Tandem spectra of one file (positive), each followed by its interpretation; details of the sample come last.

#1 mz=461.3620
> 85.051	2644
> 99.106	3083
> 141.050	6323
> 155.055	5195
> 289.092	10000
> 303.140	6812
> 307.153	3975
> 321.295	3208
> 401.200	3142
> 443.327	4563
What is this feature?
Best ion formula, uncertain: C29H49O4+. A better scan would help confirm this. Much of the strong signal is not assigned to this ion. RT = 5363 s

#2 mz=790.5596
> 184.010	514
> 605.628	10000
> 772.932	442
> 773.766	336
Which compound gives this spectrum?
Composition C42H81NO10P+; not identified further. A better scan would help confirm this. RT = 5372 s

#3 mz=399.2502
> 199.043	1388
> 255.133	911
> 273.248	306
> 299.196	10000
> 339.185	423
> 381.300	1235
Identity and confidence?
Composition C18H40O7P+; not identified further. A better scan would help confirm this. RT = 5380 s

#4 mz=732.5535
> 183.995	10000
> 184.934	346
> 547.412	919 C30H60O6P+ (loss of C10H19NO2)
> 591.596	922
> 647.412	370
> 674.587	360
> 688.241	372
> 713.892	612
> 714.667	2157
> 715.616	4700
Which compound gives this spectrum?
Best ion formula, uncertain: C40H79NO8P+. Likely class: Glycerophospholipids. Confidence 0.67. RT = 5382 s

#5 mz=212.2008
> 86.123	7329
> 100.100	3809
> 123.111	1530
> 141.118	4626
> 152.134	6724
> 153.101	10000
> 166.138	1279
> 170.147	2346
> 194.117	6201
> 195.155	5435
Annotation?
Best ion formula, uncertain: C13H26NO+. Much of the strong signal is not assigned to this ion. RT = 5385 s

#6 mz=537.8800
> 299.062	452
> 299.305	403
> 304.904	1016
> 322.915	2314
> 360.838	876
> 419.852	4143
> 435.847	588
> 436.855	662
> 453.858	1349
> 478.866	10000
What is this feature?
Reads as inorganic or metal-containing ion. Confidence 0.80. RT = 5397 s

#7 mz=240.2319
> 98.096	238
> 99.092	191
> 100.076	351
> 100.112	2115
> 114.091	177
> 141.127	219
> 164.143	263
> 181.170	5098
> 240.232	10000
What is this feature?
Best ion formula, uncertain: C15H30NO+. RT = 5399 s

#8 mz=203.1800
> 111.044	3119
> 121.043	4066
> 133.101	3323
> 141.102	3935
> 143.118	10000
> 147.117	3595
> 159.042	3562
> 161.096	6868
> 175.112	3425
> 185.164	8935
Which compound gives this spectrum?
Losses from the precursor: C4H8 to 147.117. Fragments with one fitting formula: 147.117 C11H15+, 133.101 C10H13+. RT = 5403 s

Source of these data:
Source: Homo sapiens
Acquired on: LTQ Orbitrap Velos
Preparation in this study: MPLEx chloroform/methanol extraction of cells; lipid (organic) phase dried and analysed by reversed-phase LC-MS/MS on LTQ Orbitrap Velos, positive mode, HSS T3 column.
Sample: treatment: icMERS-CoV infection; time: 0 h; extract: MPLEx chloroform/methanol, lipid phase; method: lipidomics, positive mode, LC-MS/MS, LTQ Orbitrap Velos; material: primary human airway epithelial cells
Study: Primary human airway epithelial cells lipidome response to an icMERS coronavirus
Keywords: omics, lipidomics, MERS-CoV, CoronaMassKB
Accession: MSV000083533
